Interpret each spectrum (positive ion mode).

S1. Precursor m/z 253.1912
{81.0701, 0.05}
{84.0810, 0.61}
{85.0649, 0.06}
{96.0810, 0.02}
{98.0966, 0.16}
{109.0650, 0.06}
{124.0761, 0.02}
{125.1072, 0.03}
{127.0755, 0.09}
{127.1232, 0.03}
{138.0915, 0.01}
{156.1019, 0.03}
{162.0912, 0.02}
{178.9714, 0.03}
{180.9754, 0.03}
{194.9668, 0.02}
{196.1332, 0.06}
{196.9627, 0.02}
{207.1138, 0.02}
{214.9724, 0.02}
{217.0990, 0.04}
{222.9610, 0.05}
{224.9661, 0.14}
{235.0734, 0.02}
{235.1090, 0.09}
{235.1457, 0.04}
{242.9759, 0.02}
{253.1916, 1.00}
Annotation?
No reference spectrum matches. No confident formula. Low-mass fragments fit 127.1232 C7H15N2+, 98.0966 C6H12N+, 84.0810 C5H10N+, 81.0701 C6H9+. Commonly read as 84.0810 (lysine or pipecolate immonium), though other structures fit. Retention 1.9 min.

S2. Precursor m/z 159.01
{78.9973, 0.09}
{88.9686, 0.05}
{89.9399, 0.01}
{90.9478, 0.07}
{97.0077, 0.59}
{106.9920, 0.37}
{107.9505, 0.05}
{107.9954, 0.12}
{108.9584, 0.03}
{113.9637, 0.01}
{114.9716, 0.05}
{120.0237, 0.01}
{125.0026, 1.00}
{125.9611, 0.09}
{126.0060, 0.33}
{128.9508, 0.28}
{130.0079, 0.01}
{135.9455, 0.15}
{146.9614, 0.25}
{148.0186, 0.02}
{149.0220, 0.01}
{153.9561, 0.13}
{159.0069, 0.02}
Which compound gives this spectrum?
Likely calcium adduct ion: CaC6H5N3+. (p = 0.62). Retention 2.0 min.

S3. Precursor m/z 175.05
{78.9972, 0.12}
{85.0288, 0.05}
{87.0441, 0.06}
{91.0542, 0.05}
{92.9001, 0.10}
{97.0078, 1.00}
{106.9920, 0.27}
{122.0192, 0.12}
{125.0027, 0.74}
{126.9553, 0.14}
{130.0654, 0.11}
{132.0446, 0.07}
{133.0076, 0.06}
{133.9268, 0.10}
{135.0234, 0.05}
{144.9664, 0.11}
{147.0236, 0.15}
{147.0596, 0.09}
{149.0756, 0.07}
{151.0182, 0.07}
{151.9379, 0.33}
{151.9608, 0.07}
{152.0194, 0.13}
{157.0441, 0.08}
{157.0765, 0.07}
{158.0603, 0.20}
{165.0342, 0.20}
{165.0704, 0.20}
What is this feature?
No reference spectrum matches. No confident formula. Low-mass fragments fit 91.0542 C7H7+. Retention 2.1 min.

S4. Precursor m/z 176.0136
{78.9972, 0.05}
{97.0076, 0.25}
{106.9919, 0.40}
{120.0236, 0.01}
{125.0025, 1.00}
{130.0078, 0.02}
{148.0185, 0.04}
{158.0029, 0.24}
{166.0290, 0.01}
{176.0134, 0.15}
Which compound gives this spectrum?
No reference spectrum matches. No confident formula. Retention 2.1 min.

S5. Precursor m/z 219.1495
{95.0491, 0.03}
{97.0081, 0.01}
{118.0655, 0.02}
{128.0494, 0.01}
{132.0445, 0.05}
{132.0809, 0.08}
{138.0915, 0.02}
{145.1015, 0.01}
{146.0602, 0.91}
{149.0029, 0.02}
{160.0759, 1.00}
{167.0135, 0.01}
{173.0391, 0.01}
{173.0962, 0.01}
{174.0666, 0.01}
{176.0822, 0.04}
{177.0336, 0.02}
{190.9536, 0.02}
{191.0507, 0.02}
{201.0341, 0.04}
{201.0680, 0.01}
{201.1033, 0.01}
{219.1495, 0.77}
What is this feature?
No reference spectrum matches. No confident formula. Low-mass fragments fit 132.0809 C9H10N+. Retention 2.1 min.

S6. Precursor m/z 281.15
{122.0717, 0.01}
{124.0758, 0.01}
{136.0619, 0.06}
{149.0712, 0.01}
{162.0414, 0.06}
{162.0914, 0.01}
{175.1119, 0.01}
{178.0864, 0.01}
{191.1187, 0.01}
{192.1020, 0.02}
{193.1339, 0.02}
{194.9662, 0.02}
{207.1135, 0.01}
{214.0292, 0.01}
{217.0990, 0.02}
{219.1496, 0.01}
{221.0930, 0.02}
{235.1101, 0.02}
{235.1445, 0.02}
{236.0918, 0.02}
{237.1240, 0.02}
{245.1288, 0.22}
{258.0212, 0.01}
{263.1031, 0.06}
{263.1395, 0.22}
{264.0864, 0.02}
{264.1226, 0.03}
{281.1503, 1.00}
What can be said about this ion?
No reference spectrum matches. No confident formula. Retention 2.1 min.

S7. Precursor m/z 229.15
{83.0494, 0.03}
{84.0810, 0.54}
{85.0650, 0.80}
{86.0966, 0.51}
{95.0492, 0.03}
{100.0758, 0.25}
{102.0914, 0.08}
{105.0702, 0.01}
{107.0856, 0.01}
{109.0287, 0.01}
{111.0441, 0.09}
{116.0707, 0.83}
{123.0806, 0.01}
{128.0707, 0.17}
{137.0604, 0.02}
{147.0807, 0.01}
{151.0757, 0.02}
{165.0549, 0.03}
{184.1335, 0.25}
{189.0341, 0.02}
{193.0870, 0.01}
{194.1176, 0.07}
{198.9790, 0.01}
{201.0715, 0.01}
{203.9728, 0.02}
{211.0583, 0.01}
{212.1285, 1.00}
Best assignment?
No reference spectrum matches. No confident formula. Low-mass fragments fit 86.0966 C5H12N+, 84.0810 C5H10N+. Commonly read as 86.0966 (leucine or isoleucine immonium), 84.0810 (lysine or pipecolate immonium), though other structures fit. Retention 2.2 min.

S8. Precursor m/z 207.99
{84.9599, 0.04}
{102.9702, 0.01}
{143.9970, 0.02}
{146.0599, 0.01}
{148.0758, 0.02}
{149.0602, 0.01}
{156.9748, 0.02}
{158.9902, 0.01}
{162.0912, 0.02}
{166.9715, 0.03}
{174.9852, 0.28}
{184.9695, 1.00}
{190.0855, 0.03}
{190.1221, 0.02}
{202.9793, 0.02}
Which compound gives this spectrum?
Likely inorganic or metal-containing ion. (p = 0.80). Retention 2.2 min.

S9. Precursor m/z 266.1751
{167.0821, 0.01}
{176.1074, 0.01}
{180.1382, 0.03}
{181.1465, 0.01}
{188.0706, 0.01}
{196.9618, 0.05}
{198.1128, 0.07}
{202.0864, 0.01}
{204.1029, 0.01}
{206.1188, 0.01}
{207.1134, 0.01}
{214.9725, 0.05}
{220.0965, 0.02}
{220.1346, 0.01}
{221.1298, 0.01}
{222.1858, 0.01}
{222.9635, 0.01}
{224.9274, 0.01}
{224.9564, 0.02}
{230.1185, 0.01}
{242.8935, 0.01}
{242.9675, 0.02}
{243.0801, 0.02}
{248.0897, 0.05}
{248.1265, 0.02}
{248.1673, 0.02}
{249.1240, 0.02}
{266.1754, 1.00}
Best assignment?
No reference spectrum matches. No confident formula. Retention 2.2 min.

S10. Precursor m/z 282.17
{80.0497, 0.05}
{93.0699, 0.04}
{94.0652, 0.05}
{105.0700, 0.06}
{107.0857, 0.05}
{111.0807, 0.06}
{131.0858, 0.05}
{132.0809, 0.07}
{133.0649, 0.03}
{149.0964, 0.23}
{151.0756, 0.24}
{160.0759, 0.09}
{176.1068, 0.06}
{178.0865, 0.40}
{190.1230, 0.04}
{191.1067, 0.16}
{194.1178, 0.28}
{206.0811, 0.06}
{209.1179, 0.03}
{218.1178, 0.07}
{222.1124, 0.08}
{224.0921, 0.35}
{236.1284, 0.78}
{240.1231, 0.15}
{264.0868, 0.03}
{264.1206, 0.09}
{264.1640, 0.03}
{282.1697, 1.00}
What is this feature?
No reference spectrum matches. No confident formula. Low-mass fragments fit 132.0809 C9H10N+, 131.0858 C10H11+, 107.0857 C8H11+, 105.0700 C8H9+, 94.0652 C6H8N+, 93.0699 C7H9+, 80.0497 C5H6N+. Retention 2.3 min.

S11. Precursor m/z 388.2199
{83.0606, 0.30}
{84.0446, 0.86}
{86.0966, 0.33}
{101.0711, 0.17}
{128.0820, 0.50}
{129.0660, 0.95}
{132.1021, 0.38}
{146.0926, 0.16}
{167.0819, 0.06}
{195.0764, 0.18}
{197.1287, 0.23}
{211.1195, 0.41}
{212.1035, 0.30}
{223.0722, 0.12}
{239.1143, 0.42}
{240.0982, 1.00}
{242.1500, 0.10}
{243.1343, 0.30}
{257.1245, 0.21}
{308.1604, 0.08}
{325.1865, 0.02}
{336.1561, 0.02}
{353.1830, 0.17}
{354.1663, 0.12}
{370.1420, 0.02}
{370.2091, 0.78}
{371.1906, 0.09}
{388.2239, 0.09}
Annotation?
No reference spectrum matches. No confident formula. Low-mass fragments fit 129.0660 C5H9N2O2+, 101.0711 C4H9N2O+, 86.0966 C5H12N+, 84.0446 C4H6NO+, 83.0606 C4H7N2+. Commonly read as 86.0966 (leucine or isoleucine immonium), 84.0446 (glutamate or glutamine fragment), though other structures fit. Retention 2.3 min.

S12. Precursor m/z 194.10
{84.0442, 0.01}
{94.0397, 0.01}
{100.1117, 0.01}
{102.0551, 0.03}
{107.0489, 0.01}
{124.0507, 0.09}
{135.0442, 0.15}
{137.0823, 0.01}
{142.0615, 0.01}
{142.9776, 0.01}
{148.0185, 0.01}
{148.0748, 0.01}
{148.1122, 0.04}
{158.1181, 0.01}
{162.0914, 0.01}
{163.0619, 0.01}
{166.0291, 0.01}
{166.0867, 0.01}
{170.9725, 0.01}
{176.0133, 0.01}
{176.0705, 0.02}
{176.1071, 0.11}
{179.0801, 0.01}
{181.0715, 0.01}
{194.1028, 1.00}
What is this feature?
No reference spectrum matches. No confident formula. Low-mass fragments fit 148.1122 C10H14N+. Retention 2.3 min.

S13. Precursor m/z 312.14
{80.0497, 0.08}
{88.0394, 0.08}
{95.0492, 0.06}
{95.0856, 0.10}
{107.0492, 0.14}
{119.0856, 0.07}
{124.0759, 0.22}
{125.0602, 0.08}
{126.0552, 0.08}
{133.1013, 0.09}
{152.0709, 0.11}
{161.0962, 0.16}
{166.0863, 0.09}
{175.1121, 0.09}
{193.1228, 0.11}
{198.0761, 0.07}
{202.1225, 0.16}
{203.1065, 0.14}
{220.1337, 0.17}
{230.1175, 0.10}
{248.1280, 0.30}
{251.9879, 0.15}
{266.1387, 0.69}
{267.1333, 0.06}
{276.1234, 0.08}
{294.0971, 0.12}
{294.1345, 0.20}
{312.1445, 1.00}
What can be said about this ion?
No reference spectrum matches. No confident formula. Low-mass fragments fit 133.1013 C10H13+, 125.0602 C7H9O2+, 119.0856 C9H11+, 95.0856 C7H11+, 88.0394 C3H6NO2+, 80.0497 C5H6N+. Retention 2.3 min.

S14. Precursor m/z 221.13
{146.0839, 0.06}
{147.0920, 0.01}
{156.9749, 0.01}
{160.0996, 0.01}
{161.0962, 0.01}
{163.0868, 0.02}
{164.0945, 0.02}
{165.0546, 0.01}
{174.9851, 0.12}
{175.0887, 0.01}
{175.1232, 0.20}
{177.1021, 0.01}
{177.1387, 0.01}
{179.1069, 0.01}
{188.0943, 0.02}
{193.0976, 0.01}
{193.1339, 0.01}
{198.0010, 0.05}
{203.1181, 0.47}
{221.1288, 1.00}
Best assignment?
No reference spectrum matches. No confident formula. Retention 2.4 min.

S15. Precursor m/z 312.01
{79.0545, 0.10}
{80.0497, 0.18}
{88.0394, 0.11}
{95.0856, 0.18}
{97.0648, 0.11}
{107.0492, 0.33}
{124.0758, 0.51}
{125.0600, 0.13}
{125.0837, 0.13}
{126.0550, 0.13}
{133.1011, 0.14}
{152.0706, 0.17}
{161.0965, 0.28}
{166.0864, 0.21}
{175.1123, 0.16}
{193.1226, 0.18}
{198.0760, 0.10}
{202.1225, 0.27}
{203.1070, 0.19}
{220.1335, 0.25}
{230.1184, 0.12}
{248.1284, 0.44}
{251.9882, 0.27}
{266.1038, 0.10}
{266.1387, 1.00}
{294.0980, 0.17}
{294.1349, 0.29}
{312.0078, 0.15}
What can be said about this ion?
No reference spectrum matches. No confident formula. Low-mass fragments fit 95.0856 C7H11+, 88.0394 C3H6NO2+, 80.0497 C5H6N+, 79.0545 C6H7+. Retention 2.4 min.

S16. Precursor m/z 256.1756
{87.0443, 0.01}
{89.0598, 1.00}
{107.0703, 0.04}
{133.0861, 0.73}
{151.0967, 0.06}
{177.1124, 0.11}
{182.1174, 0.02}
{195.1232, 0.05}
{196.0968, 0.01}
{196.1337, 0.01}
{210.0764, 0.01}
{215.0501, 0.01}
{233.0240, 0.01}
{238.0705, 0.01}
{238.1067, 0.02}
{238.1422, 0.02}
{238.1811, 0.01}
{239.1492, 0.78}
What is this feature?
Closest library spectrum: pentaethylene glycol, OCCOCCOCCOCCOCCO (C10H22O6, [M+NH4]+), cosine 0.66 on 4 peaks; too weak to name it. No confident formula. Retention 2.4 min.

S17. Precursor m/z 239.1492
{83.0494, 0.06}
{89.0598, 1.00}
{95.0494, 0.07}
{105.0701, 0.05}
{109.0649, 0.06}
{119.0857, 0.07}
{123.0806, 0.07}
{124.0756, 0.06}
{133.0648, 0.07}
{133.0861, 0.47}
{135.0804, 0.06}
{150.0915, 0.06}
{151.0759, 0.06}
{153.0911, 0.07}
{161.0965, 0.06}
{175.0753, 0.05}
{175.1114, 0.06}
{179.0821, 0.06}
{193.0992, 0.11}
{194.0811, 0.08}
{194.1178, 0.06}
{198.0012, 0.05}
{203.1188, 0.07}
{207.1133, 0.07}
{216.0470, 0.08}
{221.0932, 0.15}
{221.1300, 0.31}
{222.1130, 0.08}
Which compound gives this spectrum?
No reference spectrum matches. No confident formula. Low-mass fragments fit 89.0598 C4H9O2+. Commonly read as 89.0598 (polyethylene glycol unit), though other structures fit. Retention 2.5 min.

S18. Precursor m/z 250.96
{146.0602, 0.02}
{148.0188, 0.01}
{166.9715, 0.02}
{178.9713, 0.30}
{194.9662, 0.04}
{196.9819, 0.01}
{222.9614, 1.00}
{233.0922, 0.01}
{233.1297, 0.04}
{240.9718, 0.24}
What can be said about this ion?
Likely inorganic or metal-containing ion. (p = 0.80). Retention 2.5 min.

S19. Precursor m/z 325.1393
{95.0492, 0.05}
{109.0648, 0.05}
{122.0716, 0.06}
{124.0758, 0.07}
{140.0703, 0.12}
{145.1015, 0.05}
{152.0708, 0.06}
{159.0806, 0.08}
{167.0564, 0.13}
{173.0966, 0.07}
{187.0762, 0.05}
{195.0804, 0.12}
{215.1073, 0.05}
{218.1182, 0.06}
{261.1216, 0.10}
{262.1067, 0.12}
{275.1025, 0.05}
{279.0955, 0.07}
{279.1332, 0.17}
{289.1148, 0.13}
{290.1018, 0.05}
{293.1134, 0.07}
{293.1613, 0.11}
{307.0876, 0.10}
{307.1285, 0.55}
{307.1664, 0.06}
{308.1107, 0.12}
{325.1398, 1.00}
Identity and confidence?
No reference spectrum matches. No confident formula. Low-mass fragments fit 145.1015 C11H13+. Retention 2.5 min.

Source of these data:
Organism listed for the study: Pseudonitzschia
Acquired on: Q-Exactive
Material: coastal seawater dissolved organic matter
Extract: unfiltered
Setting: coastal seawater site
Data set: Pseudonitzschia Metabolomes
Tags: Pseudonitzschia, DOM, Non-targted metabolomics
